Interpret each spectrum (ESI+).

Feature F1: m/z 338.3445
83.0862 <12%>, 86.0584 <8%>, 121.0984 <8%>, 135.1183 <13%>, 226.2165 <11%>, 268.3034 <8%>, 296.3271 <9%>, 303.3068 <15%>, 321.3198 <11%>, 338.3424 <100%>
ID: Losses from the precursor: NH3 to 321.3198. Low-mass fragments fit 83.0862 C6H11+. Eluted at 8.4 min.

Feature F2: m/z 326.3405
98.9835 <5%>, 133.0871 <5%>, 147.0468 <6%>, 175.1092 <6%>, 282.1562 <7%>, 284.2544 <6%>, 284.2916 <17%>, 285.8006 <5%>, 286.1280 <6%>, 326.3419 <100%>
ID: Ion formula probably C21H44NO+. This scan alone may not settle the call. Eluted at 8.4 min.

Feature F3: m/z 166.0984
83.0616 <6%> C4H7N2+ loss of C4H5NO, 84.0484 <12%>, 109.0763 <9%> C6H9N2+ loss of C2H3NO, 122.0744 <6%>, 124.0881 <68%> C6H10N3+ loss of C2H2O, 125.0700 <9%>, 125.0919 <16%>, 148.0900 <12%>, 166.0974 <100%> precursor
ID: Ion formula probably C8H12N3O+. This scan alone may not settle the call. Confidence 0.78. Eluted at 8.5 min.
Ranked candidates for C8H11N3O [M+H]+: N-(2,5-dimethylpyrimidin-4-yl)acetamide, CC(=O)Nc1nc(C)ncc1C (in silico), p=0.06 | CC(=O)Nc1cnc(C)nc1C (in silico), p=0.03 | CC(=O)Nc1nc(C)cnc1C (in silico), p=0.03 | other, p=0.88

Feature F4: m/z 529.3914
115.0768 <27%> C6H11O2+, 117.0916 <100%> C6H13O2+, 146.1137 <25%>, 175.1344 <43%> C9H19O3+, 219.2118 <17%> C16H27+, 233.1705 <21%>, 237.2211 <29%>, 255.2338 <25%> C16H31O2+, 487.3327 <18%>, 527.4307 <14%>
ID: Ion formula probably C33H53O5+. This scan alone may not settle the call. Confidence 0.80. Eluted at 8.6 min.

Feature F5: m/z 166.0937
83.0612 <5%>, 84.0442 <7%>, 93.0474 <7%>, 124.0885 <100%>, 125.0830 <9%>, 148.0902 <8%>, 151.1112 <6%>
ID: Low-mass fragments fit 84.0442 C4H6NO+. Eluted at 8.6 min.

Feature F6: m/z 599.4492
81.0324 <8%> C3H6NaO+, 115.1115 <10%> C7H15O+, 117.0910 <5%> C6H13O2+, 173.1530 <11%>, 185.1343 <6%> C14H17+, 214.1567 <6%>, 243.1737 <3%>, 272.2024 <3%>, 301.2167 <4%> C20H29O2+, 599.4498 <100%> precursor
ID: Ion formula probably C32H64NaO8+. This scan alone may not settle the call. Confidence 0.74. Eluted at 8.6 min.

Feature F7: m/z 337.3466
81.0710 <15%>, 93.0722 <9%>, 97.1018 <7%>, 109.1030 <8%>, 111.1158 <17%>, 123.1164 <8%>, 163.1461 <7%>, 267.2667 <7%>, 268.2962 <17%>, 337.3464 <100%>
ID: The ion is C23H45O+. This scan alone may not settle the call. Eluted at 8.7 min.

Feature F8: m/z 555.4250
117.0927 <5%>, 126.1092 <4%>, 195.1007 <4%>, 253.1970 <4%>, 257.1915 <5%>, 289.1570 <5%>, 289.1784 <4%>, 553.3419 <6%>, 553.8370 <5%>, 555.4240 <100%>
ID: The ion is C30H60NaO7+. This scan alone may not settle the call. Eluted at 8.7 min.

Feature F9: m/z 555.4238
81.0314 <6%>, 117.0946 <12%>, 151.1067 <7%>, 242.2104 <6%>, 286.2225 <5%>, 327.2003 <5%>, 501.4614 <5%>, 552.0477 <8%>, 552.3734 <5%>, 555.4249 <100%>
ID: The ion is C30H60NaO7+. This scan alone may not settle the call. Eluted at 8.7 min.

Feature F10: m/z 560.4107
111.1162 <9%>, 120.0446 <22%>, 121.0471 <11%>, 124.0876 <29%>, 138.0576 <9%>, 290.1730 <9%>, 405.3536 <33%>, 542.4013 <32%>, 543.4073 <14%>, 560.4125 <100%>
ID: Losses from the precursor: H2O to 542.4013. Low-mass fragments fit 124.0876 C6H10N3+. Eluted at 8.7 min.

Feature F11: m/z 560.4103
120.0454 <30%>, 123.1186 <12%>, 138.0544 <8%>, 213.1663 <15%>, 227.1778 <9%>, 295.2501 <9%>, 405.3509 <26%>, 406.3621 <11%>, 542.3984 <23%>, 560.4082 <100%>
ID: Not annotated. Eluted at 8.7 min.

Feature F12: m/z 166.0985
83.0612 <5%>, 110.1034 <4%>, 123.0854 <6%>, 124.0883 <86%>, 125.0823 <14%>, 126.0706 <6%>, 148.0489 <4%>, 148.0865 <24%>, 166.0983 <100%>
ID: Losses from the precursor: C2H2O to 124.0883. Low-mass fragments fit 83.0612 C4H7N2+. Eluted at 8.7 min.

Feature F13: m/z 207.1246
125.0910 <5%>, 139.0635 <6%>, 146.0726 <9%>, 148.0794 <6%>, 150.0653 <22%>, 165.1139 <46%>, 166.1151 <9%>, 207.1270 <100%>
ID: Losses from the precursor: C2H2O to 165.1139, C5H8 to 139.0635. Eluted at 8.9 min.

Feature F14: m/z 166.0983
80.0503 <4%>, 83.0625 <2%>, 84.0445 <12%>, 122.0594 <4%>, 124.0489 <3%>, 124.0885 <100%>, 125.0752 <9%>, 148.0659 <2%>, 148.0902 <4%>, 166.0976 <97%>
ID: Ion C8H12N3O+, likely [M+H]+ of C8H11N3O; structure open. Eluted at 8.9 min.

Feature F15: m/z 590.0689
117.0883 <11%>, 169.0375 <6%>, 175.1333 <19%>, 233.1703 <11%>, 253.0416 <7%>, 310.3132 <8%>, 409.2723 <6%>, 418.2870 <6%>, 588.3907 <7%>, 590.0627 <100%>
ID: Likely inorganic or metal-containing ion. This scan alone may not settle the call. Confidence 0.54. Eluted at 8.9 min.

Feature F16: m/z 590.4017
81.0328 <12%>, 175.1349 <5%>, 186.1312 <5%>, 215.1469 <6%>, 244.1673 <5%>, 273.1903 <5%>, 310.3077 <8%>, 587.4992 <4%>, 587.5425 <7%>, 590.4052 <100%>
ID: Ion formula probably C32H57NNaO7+. This ion alone may not settle the call. Eluted at 8.9 min.

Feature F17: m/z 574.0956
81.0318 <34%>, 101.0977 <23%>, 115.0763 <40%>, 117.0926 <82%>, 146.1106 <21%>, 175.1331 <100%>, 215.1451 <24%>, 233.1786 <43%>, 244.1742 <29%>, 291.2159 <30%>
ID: Low-mass fragments fit 115.0763 C6H11O2+. Eluted at 9.0 min.

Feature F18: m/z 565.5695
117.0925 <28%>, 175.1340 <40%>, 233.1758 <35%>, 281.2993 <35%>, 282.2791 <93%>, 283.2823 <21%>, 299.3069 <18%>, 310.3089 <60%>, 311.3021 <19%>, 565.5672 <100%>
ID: Ion formula probably C36H73N2O2+. This scan alone may not settle the call. Eluted at 9.0 min.

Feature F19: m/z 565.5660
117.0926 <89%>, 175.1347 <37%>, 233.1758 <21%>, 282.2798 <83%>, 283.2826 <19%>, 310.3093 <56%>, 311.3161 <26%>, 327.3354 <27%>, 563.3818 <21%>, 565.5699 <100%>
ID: Ion formula probably C36H73N2O2+. This scan alone may not settle the call. Eluted at 9.0 min.

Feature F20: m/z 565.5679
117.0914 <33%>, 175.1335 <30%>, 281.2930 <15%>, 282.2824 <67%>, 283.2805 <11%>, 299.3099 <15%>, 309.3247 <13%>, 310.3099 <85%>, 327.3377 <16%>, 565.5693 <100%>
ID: Ion formula probably C36H73N2O2+. This scan alone may not settle the call. Eluted at 9.0 min.

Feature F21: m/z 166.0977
84.0426 <2%>, 98.0601 <2%> C5H8NO+ loss of C3H4N2, 123.0951 <4%>, 124.0867 <43%> C6H10N3+ loss of C2H2O, 125.0691 <6%>, 125.0859 <3%>, 148.0847 <8%>, 149.0700 <2%>, 156.9653 <4%>, 166.0976 <100%> precursor
ID: Ion C8H12N3O+, likely [M+H]+ of C8H11N3O; structure open. This scan alone may not settle the call. Confidence 0.93. Eluted at 9.0 min.

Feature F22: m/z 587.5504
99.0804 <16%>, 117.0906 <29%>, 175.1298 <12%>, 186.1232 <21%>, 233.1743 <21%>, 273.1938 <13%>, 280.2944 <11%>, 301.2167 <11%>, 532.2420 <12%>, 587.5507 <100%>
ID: Ion formula probably C36H72N2NaO2+. This ion alone may not settle the call. Eluted at 9.1 min.

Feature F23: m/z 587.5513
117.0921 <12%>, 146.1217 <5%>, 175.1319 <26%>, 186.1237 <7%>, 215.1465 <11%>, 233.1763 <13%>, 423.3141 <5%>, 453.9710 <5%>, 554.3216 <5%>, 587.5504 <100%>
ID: Ion formula probably C36H72N2NaO2+. This ion alone may not settle the call. Eluted at 9.1 min.

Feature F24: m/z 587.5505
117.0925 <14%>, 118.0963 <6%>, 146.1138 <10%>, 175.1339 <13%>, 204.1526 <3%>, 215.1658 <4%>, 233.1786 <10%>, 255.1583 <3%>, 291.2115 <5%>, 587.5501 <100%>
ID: The ion is C36H72N2NaO2+. This ion alone may not settle the call. Eluted at 9.1 min.

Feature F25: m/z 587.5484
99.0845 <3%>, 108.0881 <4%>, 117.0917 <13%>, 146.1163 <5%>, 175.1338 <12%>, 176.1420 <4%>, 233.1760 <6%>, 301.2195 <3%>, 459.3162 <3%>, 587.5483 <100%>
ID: The ion is C36H72N2NaO2+. This ion alone may not settle the call. Eluted at 9.1 min.

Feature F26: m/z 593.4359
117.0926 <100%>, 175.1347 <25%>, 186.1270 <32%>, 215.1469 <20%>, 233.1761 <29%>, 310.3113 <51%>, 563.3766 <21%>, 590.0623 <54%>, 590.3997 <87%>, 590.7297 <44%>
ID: Unknown. Eluted at 9.1 min.

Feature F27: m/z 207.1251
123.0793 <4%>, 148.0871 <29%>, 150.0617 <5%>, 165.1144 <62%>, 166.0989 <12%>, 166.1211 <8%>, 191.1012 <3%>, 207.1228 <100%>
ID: Ranked ion formulas (unconfirmed): C10H15N4O+ (73% of fragment height). Losses from the precursor: C2H2O to 165.1144. Low-mass fragments fit 165.1144 C8H13N4+, 148.0871 C8H10N3+. Eluted at 9.1 min.

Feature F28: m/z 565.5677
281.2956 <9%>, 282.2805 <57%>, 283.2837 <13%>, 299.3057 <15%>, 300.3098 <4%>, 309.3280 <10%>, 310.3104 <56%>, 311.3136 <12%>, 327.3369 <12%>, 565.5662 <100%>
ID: [M+H]+ of C36H72N2O2; probably N-[2-(hexadecanoylamino)ethyl]octadecanamide, CCCCCCCCCCCCCCCCCC(=O)NCCNC(=O)CCCCCCCCCCCCCCC or a near isomer. Eluted at 9.1 min.

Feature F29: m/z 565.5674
281.2962 <18%> C18H37N2+, 282.2798 <76%> C18H36NO+, 283.2838 <14%>, 299.3065 <18%> C18H39N2O+, 300.3105 <3%>, 309.3246 <14%>, 310.3115 <72%> C20H40NO+, 311.3147 <18%>, 327.3371 <14%> C20H43N2O+, 565.5674 <100%> precursor
ID: [M+H]+ of C36H72N2O2; probably N-[2-(hexadecanoylamino)ethyl]octadecanamide, CCCCCCCCCCCCCCCCCC(=O)NCCNC(=O)CCCCCCCCCCCCCCC or a near isomer. Class: Fatty Acyls. Confidence 0.73. Eluted at 9.1 min.
Ranked candidates for C36H72N2O2 [M+H]+: N-[2-(hexadecanoylamino)ethyl]octadecanamide, CCCCCCCCCCCCCCCCCC(=O)NCCNC(=O)CCCCCCCCCCCCCCC, p=0.73 | other, p=0.27

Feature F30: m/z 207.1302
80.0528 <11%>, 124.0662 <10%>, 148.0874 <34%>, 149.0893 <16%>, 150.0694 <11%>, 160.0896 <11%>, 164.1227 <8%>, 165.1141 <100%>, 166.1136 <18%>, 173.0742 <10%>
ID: Not annotated. Eluted at 9.1 min.

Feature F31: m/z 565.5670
281.2960 <9%> C18H37N2+, 282.2805 <56%> C18H36NO+, 283.2830 <11%>, 299.3041 <12%>, 300.3096 <3%>, 309.3267 <12%> C20H41N2+, 310.3105 <58%> C20H40NO+, 311.3143 <9%>, 327.3387 <12%> C20H43N2O+, 565.5671 <100%> precursor
ID: [M+H]+ of C36H72N2O2; probably N-[2-(hexadecanoylamino)ethyl]octadecanamide, CCCCCCCCCCCCCCCCCC(=O)NCCNC(=O)CCCCCCCCCCCCCCC or a near isomer. Confidence 0.73. Eluted at 9.1 min.
Ranked candidates for C36H72N2O2 [M+H]+: N-[2-(hexadecanoylamino)ethyl]octadecanamide, CCCCCCCCCCCCCCCCCC(=O)NCCNC(=O)CCCCCCCCCCCCCCC, p=0.73 | other, p=0.27

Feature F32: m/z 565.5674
281.2963 <9%> C18H37N2+, 282.2804 <60%> C18H36NO+, 283.2845 <11%>, 299.3042 <14%>, 300.3092 <3%>, 309.3277 <10%> C20H41N2+, 310.3109 <60%> C20H40NO+, 311.3137 <12%>, 327.3381 <10%> C20H43N2O+, 565.5674 <100%> precursor
ID: [M+H]+ of C36H72N2O2; probably N-[2-(hexadecanoylamino)ethyl]octadecanamide, CCCCCCCCCCCCCCCCCC(=O)NCCNC(=O)CCCCCCCCCCCCCCC or a near isomer. Confidence 0.73. Eluted at 9.2 min.
Ranked candidates for C36H72N2O2 [M+H]+: N-[2-(hexadecanoylamino)ethyl]octadecanamide, CCCCCCCCCCCCCCCCCC(=O)NCCNC(=O)CCCCCCCCCCCCCCC, p=0.73 | other, p=0.27

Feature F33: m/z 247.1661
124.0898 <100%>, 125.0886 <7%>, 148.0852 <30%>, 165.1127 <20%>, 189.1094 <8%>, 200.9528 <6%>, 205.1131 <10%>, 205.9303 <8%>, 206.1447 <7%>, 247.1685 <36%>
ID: Ion formula probably C12H19N6+. This scan alone may not settle the call. Much of the strong signal is not assigned to this ion. Eluted at 9.2 min.

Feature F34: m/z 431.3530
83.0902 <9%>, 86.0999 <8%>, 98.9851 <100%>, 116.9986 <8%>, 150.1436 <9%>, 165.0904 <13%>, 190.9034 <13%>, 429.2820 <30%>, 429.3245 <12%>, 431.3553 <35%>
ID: Ion formula probably C28H47O3+. This scan alone may not settle the call. Much of the strong signal is not assigned to this ion. Eluted at 9.2 min.

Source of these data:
Organism or sample type: Homo sapiens
MS platform: maXis
Study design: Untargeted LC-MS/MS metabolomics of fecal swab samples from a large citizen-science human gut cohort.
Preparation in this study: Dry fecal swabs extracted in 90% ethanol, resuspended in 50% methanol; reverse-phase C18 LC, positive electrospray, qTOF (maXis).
Clinical group: unhealthy (not otherwise specified)
Material: feces
Extract: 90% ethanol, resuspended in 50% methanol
Title: AmericanGut3K dataset
